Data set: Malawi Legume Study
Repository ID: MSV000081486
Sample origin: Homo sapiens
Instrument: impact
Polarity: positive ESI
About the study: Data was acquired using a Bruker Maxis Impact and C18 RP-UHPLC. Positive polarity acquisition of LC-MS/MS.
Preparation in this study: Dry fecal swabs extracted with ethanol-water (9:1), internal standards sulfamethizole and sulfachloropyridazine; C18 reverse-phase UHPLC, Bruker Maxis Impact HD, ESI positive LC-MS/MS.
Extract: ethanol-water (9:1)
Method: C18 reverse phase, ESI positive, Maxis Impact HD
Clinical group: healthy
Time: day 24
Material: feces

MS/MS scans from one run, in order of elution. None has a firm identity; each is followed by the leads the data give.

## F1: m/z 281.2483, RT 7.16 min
high (>30%): m/z 263.239 / 245.226 [C18H29+ (2 H2O lost)] / 125.133 [C9H17+] / 111.117 [C8H15+] / 97.100 [C7H13+] / 83.085 [C6H11+]
mid (10-30%): m/z 281.248 [precursor] / 179.144 [C12H19O+] / 121.100 [C9H13+] / 109.101 [C8H13+]
Result: C18H33O2+; most likely C18H32O2 as [M+H]+. No structure assigned. Class: Fatty Acyls.

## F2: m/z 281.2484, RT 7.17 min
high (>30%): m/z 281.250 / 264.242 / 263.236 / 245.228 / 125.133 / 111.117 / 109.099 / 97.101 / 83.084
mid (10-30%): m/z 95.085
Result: The ion is C18H33O2+. This scan alone may not settle the call.

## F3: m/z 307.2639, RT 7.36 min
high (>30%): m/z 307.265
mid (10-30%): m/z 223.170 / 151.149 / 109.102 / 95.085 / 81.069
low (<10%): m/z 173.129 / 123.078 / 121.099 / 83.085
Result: The ion is C20H35O2+.

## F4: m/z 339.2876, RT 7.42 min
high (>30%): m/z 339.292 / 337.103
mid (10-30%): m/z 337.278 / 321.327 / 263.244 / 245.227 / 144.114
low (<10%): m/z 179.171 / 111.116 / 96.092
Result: Tentative composition C19H40NaO3+. Another ion of the same compound would help confirm this. Some main peaks are unassigned, so the spectrum may be mixed.

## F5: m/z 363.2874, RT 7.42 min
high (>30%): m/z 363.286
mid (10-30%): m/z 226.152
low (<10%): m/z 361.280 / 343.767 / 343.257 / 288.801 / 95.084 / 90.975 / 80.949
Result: The ion is C21H40NaO3+. Another ion of the same compound would help confirm this.

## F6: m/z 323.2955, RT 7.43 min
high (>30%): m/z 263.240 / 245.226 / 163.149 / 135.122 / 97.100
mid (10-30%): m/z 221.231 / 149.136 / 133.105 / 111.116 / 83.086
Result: Probably FA 18:2 ester of propanol, C21H38O2, as [M+H]+. Some main peaks are unassigned, so the spectrum may be mixed.

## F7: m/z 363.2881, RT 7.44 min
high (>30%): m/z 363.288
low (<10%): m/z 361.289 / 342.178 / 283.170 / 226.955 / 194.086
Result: Tentative composition C21H40NaO3+. Another ion of the same compound would help confirm this.

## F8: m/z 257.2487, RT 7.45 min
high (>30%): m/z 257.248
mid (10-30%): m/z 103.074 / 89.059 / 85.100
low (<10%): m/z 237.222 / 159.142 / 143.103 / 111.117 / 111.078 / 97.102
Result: The ion is C16H33O2+.

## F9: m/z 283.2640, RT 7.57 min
high (>30%): m/z 265.252 [C18H33O+ (H2O lost)] / 247.242 [C18H31+ (2 H2O lost)] / 163.151 / 149.131 / 139.112 [C9H15O+] / 121.101 [C9H13+] / 109.100 [C8H13+] / 97.100 / 85.101 [C6H13+] / 83.085 [C6H11+]
Result: The ion is C18H35O2+. This scan alone may not settle the call.

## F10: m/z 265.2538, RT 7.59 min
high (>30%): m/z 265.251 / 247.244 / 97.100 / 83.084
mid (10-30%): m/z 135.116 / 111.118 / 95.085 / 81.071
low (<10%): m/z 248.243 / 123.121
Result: Precursor loses H2O to 247.244. Low-mass fragments fit 95.085 C7H11+.

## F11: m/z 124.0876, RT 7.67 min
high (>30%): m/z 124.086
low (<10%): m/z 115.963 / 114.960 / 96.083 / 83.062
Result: Tentative composition C6H10N3+. This scan alone may not settle the call.

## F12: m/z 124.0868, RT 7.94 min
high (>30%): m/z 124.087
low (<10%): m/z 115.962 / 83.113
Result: Tentative composition C6H10N3+. This scan alone may not settle the call.

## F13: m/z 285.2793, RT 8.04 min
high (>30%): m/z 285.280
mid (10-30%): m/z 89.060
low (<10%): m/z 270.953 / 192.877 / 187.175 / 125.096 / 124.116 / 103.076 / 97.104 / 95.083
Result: C18H37O2+; most likely C18H36O2 as [M+H]+. No structure assigned.

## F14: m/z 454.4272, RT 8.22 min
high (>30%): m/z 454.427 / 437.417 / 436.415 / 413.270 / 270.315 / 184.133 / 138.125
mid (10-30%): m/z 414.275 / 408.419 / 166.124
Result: The ion is C28H56NO3+. This scan alone may not settle the call.

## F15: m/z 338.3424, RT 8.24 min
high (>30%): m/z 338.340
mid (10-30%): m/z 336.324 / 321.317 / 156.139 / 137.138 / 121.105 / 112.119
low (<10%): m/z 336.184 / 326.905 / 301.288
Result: Precursor loses NH3 to 321.317. Low-mass fragments fit 156.139 C9H18NO+.

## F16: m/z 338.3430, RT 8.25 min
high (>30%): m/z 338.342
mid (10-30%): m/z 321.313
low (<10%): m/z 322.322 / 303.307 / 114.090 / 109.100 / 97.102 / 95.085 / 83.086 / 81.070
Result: The ion is C22H44NO+. This scan alone may not settle the call.

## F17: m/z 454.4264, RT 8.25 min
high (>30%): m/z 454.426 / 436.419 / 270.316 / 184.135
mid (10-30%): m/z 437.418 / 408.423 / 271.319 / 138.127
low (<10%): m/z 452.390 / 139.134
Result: The ion is C28H56NO3+. This scan alone may not settle the call.

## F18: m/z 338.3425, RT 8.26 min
high (>30%): m/z 338.342 [precursor]
mid (10-30%): m/z 321.317 [C22H41O+ (NH3 lost)]
low (<10%): m/z 322.319 / 304.307 / 303.306 [C22H39+ (H2O + NH3 lost)] / 170.155 [C10H20NO+] / 128.109 / 111.119 / 109.100 [C8H13+] / 83.085 [C6H11+]
Result: The ion is C22H44NO+. This scan alone may not settle the call.

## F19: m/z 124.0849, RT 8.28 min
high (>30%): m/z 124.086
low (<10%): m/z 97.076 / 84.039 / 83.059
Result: Tentative composition C4H11N3Na+. This scan alone may not settle the call.

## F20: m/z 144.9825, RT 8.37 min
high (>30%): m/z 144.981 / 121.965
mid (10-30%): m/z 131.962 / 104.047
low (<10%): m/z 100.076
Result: Reads as inorganic or metal-containing ion.

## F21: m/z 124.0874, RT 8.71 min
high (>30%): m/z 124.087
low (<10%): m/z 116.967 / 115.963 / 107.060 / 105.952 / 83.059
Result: Tentative composition C6H10N3+. This scan alone may not settle the call.

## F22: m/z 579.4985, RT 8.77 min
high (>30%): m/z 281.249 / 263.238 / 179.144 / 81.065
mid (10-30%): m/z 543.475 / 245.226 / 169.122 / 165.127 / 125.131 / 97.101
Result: The ion is C36H67O5+.

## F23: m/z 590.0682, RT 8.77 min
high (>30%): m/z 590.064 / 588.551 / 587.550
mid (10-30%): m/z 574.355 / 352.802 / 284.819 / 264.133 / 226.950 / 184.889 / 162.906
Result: Reads as inorganic or metal-containing ion. This scan alone may not settle the call.

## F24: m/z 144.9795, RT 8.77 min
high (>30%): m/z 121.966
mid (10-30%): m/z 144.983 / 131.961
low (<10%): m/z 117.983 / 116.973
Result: Reads as inorganic or metal-containing ion. This scan alone may not settle the call.

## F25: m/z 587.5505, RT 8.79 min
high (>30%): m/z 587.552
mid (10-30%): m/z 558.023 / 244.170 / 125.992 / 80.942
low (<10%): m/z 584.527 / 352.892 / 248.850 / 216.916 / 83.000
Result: Tentative composition C36H72N2NaO2+. Another ion of the same compound would help confirm this.

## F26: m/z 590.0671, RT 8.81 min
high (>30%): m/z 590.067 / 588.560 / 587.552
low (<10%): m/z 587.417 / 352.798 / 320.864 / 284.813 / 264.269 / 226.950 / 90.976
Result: Reads as inorganic or metal-containing ion.

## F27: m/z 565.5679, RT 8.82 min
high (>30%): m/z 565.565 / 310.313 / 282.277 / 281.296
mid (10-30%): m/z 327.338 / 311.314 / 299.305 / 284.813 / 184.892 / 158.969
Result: Tentative composition C36H73N2O2+.

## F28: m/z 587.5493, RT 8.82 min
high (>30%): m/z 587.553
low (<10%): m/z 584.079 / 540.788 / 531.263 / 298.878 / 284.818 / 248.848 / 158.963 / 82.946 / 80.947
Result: Tentative composition C36H72N2NaO2+. Another ion of the same compound would help confirm this.

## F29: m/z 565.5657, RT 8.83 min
high (>30%): m/z 565.568 [precursor] / 310.310 [C20H40NO+] / 282.280 [C18H36NO+]
mid (10-30%): m/z 327.337 [C20H43N2O+] / 311.321 / 309.326 [C20H41N2+] / 299.306 [C18H39N2O+]
low (<10%): m/z 283.281 / 281.297 / 226.953
Result: Tentative composition C36H73N2O2+. This scan alone may not settle the call.
Chance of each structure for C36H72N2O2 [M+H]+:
- N-[2-(hexadecanoylamino)ethyl]octadecanamide, CCCCCCCCCCCCCCCCCC(=O)NCCNC(=O)CCCCCCCCCCCCCCC (0.24)
- N-[4-(hexadecanoylamino)butyl]hexadecanamide, CCCCCCCCCCCCCCCC(=O)NCCCCNC(=O)CCCCCCCCCCCCCCC (0.16)
- something else (0.60)

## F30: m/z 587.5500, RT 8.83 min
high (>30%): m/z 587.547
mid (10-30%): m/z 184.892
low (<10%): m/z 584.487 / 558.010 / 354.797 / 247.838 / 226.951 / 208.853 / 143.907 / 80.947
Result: Reads as inorganic or metal-containing ion.

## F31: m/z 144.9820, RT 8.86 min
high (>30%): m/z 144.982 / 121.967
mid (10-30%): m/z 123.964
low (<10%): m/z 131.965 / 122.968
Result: Reads as inorganic or metal-containing ion.

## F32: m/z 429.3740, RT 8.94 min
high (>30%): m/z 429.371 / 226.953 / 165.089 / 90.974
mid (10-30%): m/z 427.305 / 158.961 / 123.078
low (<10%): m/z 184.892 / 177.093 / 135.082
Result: The ion is C29H49O2+. This scan alone may not settle the call.

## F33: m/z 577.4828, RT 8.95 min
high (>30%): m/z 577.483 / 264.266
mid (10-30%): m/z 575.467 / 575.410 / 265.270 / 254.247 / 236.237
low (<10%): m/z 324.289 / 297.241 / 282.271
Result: Tentative composition C36H65O5+. This scan alone may not settle the call.

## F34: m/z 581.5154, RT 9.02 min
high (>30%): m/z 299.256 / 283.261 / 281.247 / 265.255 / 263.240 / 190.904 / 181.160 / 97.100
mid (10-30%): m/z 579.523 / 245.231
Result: The ion is C36H69O5+. This scan alone may not settle the call.
